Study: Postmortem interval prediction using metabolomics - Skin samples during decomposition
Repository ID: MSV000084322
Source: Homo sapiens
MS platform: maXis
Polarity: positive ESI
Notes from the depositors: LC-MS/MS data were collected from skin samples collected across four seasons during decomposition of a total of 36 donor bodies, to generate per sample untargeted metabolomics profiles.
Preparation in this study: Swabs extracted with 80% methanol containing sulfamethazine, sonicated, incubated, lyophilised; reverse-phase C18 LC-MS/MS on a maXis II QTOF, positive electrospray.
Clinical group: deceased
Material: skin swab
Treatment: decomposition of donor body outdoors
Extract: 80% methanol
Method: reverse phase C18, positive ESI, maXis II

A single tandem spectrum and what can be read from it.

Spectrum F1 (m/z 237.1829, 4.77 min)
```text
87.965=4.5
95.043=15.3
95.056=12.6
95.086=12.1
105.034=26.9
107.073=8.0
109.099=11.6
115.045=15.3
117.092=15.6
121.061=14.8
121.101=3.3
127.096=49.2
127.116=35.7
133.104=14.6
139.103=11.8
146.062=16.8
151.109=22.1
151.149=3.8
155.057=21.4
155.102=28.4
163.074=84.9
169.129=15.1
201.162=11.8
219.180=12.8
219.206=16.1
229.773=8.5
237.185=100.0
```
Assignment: Best ion formula, uncertain: C15H25O2+. This spectrum alone may not be enough to confirm it. Much of the strong signal is not assigned to this ion.
